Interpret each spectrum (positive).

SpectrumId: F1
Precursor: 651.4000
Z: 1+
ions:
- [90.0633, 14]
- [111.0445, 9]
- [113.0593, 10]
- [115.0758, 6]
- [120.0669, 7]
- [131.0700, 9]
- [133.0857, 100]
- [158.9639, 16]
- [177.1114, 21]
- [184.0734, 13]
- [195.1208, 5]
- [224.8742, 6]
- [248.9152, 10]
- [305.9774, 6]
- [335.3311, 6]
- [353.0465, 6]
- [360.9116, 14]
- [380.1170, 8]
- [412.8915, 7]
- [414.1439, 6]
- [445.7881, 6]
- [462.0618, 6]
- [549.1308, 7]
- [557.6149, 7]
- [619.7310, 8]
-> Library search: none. No confident formula. Low-mass fragments fit 133.0857 C6H13O3+, 131.0700 C6H11O3+, 115.0758 C6H11O2+, 111.0445 C6H7O2+. Observed at 5.2 min.

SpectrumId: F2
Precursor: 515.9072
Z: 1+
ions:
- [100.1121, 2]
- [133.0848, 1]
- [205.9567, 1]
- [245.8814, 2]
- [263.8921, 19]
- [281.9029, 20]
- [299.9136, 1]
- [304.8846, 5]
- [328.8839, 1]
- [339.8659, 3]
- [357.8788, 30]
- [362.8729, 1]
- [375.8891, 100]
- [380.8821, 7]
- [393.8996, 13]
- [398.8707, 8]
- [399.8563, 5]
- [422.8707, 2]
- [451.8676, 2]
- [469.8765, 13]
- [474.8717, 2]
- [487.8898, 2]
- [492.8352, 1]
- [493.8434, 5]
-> Reads as inorganic or metal-containing ion. Confidence 0.80. Observed at 5.3 min.

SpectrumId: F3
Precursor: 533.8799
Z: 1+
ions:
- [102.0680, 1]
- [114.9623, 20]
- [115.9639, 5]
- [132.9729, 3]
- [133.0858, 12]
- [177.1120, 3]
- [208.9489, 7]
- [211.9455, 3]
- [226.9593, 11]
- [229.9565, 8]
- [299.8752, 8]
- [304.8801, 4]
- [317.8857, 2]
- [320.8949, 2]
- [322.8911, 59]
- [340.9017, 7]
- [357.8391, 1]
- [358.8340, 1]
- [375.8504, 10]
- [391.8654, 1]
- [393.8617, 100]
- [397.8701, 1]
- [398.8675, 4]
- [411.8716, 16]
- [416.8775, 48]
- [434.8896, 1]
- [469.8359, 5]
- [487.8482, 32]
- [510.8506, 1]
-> Reads as inorganic or metal-containing ion. Confidence 0.80. Observed at 5.3 min.

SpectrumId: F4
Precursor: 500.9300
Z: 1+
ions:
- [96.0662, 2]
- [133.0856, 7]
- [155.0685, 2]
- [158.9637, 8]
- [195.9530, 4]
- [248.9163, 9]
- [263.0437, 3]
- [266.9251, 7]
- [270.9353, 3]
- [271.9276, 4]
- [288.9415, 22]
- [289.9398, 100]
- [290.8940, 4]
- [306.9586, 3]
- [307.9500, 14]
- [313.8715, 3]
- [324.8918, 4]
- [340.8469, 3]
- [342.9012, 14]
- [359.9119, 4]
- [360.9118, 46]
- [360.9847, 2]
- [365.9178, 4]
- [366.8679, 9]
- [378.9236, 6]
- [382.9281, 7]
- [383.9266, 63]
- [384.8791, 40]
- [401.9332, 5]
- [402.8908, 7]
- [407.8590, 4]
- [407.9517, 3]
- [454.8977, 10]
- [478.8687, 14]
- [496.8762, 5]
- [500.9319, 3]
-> Reads as inorganic or metal-containing ion. Confidence 0.80. Observed at 5.3 min.

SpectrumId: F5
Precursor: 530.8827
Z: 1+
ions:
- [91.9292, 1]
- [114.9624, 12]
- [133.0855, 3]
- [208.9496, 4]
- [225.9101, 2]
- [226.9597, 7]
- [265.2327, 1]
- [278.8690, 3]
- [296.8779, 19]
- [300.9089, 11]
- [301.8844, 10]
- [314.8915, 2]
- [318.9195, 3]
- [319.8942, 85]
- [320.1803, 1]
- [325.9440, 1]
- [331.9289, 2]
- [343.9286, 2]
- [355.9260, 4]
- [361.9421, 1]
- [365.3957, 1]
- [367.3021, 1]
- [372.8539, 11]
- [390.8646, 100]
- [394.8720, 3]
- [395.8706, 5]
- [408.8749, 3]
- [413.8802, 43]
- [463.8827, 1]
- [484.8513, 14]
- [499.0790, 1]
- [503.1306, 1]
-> Reads as inorganic or metal-containing ion. Confidence 0.80. Observed at 5.3 min.

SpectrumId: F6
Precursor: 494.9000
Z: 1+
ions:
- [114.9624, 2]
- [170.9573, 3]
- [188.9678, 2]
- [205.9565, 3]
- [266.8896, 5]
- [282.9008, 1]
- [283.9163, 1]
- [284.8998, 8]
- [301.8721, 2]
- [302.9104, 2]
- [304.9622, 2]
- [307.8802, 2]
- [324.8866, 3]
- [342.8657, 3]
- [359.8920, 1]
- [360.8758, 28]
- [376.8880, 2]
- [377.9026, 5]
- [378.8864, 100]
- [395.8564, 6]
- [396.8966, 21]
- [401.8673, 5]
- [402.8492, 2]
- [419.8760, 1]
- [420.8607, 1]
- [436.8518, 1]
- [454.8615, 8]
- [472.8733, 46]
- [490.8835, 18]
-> Reads as inorganic or metal-containing ion. Confidence 0.80. Observed at 5.4 min.

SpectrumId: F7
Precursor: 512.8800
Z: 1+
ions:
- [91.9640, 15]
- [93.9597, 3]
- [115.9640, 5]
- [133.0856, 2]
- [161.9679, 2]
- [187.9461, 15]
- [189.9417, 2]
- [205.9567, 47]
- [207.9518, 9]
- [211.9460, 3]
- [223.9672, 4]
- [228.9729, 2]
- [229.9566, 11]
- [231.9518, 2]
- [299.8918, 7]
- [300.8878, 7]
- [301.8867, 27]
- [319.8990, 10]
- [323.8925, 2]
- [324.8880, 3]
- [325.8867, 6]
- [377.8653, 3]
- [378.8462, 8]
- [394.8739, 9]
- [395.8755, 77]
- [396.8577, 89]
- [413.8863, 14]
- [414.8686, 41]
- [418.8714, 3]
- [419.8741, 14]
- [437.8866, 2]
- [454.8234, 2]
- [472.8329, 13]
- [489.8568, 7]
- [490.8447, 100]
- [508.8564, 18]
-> Reads as inorganic or metal-containing ion. Confidence 0.80. Observed at 5.4 min.

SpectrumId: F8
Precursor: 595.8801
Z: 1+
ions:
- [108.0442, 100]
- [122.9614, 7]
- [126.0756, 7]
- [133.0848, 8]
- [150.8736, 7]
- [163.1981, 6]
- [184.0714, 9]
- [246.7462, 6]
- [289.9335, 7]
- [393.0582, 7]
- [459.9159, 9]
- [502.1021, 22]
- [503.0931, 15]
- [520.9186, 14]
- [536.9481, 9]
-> Reads as inorganic or metal-containing ion. This scan alone may not settle the call. Confidence 0.78. Observed at 5.5 min.

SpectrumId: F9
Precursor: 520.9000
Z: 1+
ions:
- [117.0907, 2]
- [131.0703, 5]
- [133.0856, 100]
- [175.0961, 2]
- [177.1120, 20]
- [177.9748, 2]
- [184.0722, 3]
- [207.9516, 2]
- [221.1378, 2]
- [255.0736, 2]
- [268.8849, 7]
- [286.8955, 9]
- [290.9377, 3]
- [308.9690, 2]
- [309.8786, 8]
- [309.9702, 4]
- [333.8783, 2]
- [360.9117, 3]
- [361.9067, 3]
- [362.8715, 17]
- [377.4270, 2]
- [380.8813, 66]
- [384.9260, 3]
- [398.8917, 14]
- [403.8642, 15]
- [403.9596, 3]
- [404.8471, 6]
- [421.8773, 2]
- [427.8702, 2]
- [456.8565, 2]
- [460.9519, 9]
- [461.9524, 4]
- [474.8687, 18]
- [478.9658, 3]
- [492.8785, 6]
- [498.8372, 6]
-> Reads as inorganic or metal-containing ion. Confidence 0.80. Observed at 5.5 min.

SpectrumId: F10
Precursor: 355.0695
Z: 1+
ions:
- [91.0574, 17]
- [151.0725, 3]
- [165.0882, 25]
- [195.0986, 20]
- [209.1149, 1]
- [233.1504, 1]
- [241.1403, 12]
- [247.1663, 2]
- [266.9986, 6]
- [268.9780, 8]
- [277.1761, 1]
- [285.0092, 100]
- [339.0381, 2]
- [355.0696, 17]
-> Reads as siloxane background ion. Confidence 0.95. Observed at 5.6 min.

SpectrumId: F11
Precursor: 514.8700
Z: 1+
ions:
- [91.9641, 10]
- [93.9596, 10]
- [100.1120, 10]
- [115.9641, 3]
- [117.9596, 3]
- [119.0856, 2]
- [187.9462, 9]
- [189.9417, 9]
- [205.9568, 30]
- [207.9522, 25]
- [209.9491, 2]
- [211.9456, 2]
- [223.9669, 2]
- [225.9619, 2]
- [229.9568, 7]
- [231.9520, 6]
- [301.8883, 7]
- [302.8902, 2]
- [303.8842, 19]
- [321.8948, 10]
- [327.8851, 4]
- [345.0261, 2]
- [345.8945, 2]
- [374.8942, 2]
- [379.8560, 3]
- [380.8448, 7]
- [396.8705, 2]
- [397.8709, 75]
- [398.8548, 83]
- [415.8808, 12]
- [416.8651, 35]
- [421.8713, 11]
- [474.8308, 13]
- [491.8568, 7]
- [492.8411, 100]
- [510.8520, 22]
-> Reads as inorganic or metal-containing ion. Confidence 0.80. Observed at 5.7 min.

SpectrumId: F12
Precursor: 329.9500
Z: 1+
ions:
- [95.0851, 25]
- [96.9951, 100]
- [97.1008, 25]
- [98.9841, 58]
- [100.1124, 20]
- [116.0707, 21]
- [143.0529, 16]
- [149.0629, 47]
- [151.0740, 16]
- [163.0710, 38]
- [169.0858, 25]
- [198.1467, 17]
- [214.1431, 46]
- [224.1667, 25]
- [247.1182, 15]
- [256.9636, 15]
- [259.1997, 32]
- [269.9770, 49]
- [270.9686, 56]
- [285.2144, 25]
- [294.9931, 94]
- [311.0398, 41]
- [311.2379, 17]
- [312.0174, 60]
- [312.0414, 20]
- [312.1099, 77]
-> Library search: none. No confident formula. Low-mass fragments fit 116.0707 C5H10NO2+, 100.1124 C6H14N+, 97.1008 C7H13+, 95.0851 C7H11+. Observed at 5.7 min.

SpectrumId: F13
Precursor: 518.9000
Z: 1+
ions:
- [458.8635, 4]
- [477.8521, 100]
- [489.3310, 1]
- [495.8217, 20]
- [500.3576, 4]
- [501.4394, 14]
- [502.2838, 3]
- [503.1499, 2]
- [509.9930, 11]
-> Reads as inorganic or metal-containing ion. This scan alone may not settle the call. Confidence 0.77. Observed at 5.9 min.

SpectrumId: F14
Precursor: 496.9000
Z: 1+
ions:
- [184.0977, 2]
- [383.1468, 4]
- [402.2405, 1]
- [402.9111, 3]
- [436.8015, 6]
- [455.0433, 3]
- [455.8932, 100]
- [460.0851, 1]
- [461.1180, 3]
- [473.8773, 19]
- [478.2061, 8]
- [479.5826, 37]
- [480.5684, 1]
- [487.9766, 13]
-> Reads as inorganic or metal-containing ion. This scan alone may not settle the call. Confidence 0.78. Observed at 6.0 min.

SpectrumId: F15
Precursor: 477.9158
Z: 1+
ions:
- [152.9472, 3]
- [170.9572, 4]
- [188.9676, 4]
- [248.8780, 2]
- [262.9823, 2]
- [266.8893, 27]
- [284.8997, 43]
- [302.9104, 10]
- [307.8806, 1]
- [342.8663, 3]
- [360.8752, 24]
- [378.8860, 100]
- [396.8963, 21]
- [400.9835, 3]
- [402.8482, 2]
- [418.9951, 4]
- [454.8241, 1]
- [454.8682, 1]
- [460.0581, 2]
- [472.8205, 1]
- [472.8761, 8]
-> Reads as inorganic or metal-containing ion. Confidence 0.80. Observed at 6.0 min.

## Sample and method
Sample origin: Homo sapiens
Instrument: LTQ Orbitrap Velos
Preparation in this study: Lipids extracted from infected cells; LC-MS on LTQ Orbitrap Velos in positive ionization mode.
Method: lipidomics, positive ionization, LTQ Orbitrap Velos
Dose: MOI 5
Treatment: icSARS-CoV infection
Material: cells
Strain: 2B4
Time: 48 h post-infection
Project: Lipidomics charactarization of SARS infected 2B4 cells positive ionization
